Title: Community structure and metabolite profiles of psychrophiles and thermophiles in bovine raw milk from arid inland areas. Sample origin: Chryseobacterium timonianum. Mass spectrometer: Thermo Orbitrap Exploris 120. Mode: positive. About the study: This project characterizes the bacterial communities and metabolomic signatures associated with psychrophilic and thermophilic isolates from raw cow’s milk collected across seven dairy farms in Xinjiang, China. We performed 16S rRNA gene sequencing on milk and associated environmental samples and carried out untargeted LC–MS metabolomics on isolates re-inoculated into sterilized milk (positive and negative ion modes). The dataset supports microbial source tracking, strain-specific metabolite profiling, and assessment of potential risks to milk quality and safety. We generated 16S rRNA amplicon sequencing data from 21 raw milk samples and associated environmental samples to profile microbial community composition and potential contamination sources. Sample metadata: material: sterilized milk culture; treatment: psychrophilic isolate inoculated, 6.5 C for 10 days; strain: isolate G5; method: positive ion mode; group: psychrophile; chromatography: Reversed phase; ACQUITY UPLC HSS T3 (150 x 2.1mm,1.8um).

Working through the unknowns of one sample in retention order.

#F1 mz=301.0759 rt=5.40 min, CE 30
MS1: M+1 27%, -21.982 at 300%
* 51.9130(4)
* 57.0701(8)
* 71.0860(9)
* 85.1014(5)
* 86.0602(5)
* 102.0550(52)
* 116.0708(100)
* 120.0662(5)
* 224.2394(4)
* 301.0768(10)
Ion formula probably C18H15NaOP+. This ion alone may not settle the call. Some main peaks are unassigned, so the spectrum may be mixed.

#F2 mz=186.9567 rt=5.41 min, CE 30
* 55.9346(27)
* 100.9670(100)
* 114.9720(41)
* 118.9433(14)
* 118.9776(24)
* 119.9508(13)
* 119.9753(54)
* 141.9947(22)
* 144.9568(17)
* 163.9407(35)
Reads as inorganic or metal-containing ion.

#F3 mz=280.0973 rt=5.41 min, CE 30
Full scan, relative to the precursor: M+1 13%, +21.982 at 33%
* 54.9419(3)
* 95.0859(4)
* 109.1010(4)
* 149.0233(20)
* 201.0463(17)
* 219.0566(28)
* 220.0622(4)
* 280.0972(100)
The ion is C18H16OP+. What was isolated is the M+1 isotope of that ion.

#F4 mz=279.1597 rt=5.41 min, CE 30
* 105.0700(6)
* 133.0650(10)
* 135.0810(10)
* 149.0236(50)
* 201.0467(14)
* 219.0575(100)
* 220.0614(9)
The ion is C16H23O4+. The spectrum may be mixed.

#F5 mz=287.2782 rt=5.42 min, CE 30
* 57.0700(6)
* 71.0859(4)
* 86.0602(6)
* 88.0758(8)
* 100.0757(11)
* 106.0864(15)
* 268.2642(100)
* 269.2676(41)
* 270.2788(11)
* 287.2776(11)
Likely formula C17H35NO2 ([M+H]+, ion C17H36NO2+). What was isolated is the M+1 isotope of that ion.

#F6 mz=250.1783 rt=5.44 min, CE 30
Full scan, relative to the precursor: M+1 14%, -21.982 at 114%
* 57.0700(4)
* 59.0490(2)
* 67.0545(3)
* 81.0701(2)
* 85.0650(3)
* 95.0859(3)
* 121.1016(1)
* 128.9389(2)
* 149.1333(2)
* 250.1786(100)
Likely formula C13H25NO2 ([M+Na]+, ion C13H25NNaO2+). This ion alone may not settle the call.
Assigned peaks: m/z 250.1786 C13H25NNaO2+ precursor | m/z 149.1333 C11H17+ | m/z 121.1016 C9H13+ | m/z 95.0859 C7H11+ | m/z 85.0650 C5H9O+ | m/z 81.0701 C6H9+ | m/z 67.0545 C5H7+ | m/z 59.0490 C3H7O+ | m/z 57.0700 C4H9+

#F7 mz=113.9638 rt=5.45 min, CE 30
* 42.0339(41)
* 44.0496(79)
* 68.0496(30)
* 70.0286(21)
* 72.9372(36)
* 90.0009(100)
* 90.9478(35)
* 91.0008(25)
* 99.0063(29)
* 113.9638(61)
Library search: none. Formula: undetermined.

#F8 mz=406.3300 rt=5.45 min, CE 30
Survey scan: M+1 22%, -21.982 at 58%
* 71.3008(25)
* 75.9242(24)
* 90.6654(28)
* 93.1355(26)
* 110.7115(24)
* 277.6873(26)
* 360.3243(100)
Ion formula probably C23H45NNaO3+. This ion alone may not settle the call. Some main peaks are unassigned, so the spectrum may be mixed.

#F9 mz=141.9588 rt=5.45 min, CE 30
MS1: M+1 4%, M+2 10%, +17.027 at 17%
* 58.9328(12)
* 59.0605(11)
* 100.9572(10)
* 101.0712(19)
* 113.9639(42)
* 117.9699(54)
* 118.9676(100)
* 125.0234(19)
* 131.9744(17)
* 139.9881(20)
Reads as inorganic or metal-containing ion.

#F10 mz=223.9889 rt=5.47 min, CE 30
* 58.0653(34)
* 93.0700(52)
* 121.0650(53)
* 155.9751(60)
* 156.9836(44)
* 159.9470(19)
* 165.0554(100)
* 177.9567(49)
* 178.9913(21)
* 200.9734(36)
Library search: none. Formula: undetermined.

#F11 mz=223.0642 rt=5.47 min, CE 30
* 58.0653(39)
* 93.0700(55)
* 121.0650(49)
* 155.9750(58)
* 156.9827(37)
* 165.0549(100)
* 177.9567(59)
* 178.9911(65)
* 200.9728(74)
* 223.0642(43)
Reads as metal adduct ion.

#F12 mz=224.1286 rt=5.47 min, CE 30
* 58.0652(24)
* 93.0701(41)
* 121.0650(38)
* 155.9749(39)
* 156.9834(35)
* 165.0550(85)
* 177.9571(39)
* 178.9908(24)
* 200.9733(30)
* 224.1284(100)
Ion formula probably C12H18NO3+. The spectrum may be mixed.
Assigned peaks: m/z 224.1284 C12H18NO3+ precursor | m/z 165.0550 C9H9O3+ | m/z 121.0650 C8H9O+ | m/z 93.0701 C7H9+ | m/z 58.0652 C3H8N+

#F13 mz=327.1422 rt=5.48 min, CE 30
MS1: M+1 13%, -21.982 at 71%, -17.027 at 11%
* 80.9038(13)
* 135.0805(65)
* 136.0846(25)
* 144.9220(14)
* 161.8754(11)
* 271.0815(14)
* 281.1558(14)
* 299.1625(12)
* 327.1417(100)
The ion is C14H24NaO7+. This ion alone may not settle the call.

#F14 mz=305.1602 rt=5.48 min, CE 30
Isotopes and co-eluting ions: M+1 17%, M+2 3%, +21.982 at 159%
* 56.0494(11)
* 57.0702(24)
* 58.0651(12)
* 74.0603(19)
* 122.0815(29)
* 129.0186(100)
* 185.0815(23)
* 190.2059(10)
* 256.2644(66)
Ion formula probably C14H25O7+. This scan alone may not settle the call.
Chance of each structure for C14H24O7 [M+H]+: 1,3-Dibutyl citrate, CCCCOC(=O)CC(O)(CC(=O)OCCCC)C(=O)O (0.10) | 5-butoxy-3-butoxycarbonyl-3-hydroxy-5-oxopentanoic acid, CCCCOC(=O)CC(O)(CC(=O)O)C(=O)OCCCC (0.03) | something else (0.87)
Assigned peaks: m/z 185.0815 C9H13O4+ | m/z 129.0186 C5H5O4+ | m/z 57.0702 C4H9+

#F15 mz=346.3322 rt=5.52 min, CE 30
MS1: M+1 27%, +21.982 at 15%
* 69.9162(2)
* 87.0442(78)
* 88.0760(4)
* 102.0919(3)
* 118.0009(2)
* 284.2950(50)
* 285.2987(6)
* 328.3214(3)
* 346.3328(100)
Tentatively 2-[2-(2-hydroxyethoxy)ethyl-tetradecylamino]ethanol, CCCCCCCCCCCCCCN(CCO)CCOCCO or a related isomer (C20H43NO3, [M+H]+).
Chance of each structure for C20H43NO3 [M+H]+: 2-[2-(2-hydroxyethoxy)ethyl-tetradecylamino]ethanol, CCCCCCCCCCCCCCN(CCO)CCOCCO (0.57) | something else (0.43)
Assigned peaks: m/z 346.3328 C20H44NO3+ precursor | m/z 284.2950 C18H38NO+ | m/z 88.0760 C4H10NO+ | m/z 87.0442 C4H7O2+

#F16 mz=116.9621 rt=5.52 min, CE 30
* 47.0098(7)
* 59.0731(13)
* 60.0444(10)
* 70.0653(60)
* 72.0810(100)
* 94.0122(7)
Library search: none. Formula: undetermined.

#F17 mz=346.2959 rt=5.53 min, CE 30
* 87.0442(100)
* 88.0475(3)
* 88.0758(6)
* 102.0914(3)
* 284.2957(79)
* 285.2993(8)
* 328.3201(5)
Ion formula probably C19H40NO4+. This ion alone may not settle the call. The spectrum may be mixed.
Assigned peaks: m/z 284.2957 C18H38NO+ | m/z 88.0758 C4H10NO+ | m/z 87.0442 C4H7O2+

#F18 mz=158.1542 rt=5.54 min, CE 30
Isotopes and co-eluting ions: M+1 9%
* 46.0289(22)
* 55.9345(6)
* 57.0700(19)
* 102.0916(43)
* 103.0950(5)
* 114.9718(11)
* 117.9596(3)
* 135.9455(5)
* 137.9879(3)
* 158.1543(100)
The ion is C9H20NO+. This scan alone may not settle the call.
Assigned peaks: m/z 158.1543 C9H20NO+ precursor | m/z 102.0916 C5H12NO+ | m/z 57.0700 C4H9+ | m/z 46.0289 CH4NO+

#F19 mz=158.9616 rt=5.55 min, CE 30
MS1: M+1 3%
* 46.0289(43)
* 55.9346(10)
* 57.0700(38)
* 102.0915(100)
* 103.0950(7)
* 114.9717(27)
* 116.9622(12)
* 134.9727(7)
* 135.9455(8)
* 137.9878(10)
Probably not a sample metabolite as such: iron adduct ion, FeC4H4N2Na+.

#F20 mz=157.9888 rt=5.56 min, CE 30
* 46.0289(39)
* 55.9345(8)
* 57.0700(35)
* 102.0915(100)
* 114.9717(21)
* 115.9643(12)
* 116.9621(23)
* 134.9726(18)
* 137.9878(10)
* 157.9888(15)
Reads as inorganic or metal-containing ion. This scan alone may not settle the call. The spectrum may be mixed.

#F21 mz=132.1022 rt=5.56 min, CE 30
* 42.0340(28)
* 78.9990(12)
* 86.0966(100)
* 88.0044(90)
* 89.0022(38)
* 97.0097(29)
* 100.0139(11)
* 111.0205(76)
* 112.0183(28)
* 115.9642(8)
The ion is C6H14NO2+. May be an in-source fragment. Some main peaks are unassigned, so the spectrum may be mixed. The spectrum may be mixed.

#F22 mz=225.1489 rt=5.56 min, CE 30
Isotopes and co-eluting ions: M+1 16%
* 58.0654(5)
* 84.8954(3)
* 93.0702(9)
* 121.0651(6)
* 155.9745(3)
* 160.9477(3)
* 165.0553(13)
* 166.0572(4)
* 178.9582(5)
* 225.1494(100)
Ion formula probably C13H21O3+. This spectrum alone may not be enough to confirm it.

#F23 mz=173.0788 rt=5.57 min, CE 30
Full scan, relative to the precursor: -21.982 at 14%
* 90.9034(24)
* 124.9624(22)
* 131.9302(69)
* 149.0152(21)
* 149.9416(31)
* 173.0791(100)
Reads as inorganic or metal-containing ion. This scan alone may not settle the call.

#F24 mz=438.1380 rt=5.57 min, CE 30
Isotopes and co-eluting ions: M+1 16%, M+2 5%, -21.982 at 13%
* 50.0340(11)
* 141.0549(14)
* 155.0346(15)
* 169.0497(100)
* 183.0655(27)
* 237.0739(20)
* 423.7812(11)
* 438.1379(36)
Ion formula probably C18H25NNaO10+.
Assigned peaks: m/z 438.1379 C18H25NNaO10+ precursor | m/z 237.0739 C10H14NaO5+ | m/z 183.0655 C9H11O4+ | m/z 169.0497 C8H9O4+ | m/z 155.0346 C7H7O4+ | m/z 141.0549 C7H9O3+

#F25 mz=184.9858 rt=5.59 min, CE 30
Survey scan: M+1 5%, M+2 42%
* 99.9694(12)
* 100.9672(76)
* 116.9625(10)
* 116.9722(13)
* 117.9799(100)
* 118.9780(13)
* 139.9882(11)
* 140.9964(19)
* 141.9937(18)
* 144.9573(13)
Reads as inorganic or metal-containing ion.

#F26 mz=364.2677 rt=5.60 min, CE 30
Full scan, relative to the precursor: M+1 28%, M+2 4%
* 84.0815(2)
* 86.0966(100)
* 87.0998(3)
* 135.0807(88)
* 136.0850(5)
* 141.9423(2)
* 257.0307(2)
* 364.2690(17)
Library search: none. Tentative formulas, best first: C22H38NOS+ (71% of fragment height). Top candidate: [M+H]+ of C22H37NOS. If C22H38NOS+: assigned ions: 135.0807 C9H11O+, 86.0966 C5H12N+.

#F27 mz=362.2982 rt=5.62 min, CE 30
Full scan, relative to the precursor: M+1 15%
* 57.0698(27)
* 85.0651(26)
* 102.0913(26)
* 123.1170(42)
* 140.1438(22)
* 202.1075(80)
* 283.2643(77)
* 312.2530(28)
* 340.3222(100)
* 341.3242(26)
Reads as multiply charged ion. This ion alone may not settle the call.

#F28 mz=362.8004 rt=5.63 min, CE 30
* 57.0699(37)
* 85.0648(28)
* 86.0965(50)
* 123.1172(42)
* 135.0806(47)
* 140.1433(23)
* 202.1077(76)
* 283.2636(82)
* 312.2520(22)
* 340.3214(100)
Reads as multiply charged ion. This ion alone may not settle the call. The spectrum may be mixed.

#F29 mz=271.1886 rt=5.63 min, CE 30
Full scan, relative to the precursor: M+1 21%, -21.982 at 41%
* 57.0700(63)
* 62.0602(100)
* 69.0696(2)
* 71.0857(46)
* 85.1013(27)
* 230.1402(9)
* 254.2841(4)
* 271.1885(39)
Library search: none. Formula: undetermined.

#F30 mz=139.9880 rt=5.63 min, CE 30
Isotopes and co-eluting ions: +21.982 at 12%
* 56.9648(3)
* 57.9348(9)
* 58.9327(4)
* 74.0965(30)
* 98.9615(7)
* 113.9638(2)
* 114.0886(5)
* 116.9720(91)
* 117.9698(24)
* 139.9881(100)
Reads as inorganic or metal-containing ion.

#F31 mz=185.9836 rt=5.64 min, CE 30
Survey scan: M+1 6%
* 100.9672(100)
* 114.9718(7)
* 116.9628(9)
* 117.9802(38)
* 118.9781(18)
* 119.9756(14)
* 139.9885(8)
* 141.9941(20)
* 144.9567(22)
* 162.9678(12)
Reads as inorganic or metal-containing ion.

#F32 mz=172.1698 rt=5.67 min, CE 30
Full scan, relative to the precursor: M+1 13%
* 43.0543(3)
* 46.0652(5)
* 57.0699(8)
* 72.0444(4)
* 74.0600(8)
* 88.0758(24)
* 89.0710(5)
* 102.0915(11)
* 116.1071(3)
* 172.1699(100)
Likely Decanamide, CCCCCCCCCC(N)=O (C10H21NO, [M+H]+). Class: Fatty Acyls.
Chance of each structure for C10H21NO [M+H]+: Decanamide, CCCCCCCCCC(N)=O (0.71) | something else (0.29)
Assigned peaks: m/z 172.1699 C10H22NO+ precursor | m/z 116.1071 C6H14NO+ | m/z 102.0915 C5H12NO+ | m/z 88.0758 C4H10NO+ | m/z 74.0600 C3H8NO+ | m/z 72.0444 C3H6NO+ | m/z 57.0699 C4H9+ | m/z 46.0652 C2H8N+ | m/z 43.0543 C3H7+

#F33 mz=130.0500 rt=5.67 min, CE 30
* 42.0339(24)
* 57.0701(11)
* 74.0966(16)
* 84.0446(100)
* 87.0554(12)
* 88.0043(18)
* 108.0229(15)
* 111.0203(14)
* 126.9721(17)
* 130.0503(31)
Likely Pyroglutamic acid, O=C1CCC(C(=O)O)N1 (C5H7NO3, [M+H]+). Class: Carboxylic acids and derivatives. The spectrum may be mixed.
Chance of each structure for C5H7NO3 [M+H]+: Pyroglutamic acid, O=C1CCC(C(=O)O)N1 (0.72) | something else (0.28)
Assigned peaks: m/z 130.0503 C5H8NO3+ precursor | m/z 84.0446 C4H6NO+ | m/z 42.0339 C2H4N+

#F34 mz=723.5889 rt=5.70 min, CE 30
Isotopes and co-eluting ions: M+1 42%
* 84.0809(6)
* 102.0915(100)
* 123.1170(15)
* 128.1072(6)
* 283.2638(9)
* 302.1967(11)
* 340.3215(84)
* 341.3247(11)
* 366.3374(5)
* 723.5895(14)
Likely formula C42H78N2O7 ([M+H]+, ion C42H79N2O7+).
Chance of each structure for C42H78N2O7 [M+H]+: CCCCCCCCCCCCCCCC(=O)OCCN1C(C)(C)CC(OC(=O)CCC(=O)OC2CC(C)(C)N(CCO)C(C)(C)C2)CC1(C)C (in silico) (0.19) | something else (0.81)
Assigned peaks: m/z 723.5895 C42H79N2O7+ precursor | m/z 366.3374 C23H44NO2+ | m/z 340.3215 C21H42NO2+ | m/z 302.1967 C15H28NO5+ | m/z 283.2638 C18H35O2+ | m/z 128.1072 C7H14NO+ | m/z 123.1170 C9H15+ | m/z 102.0915 C5H12NO+ | m/z 84.0809 C5H10N+
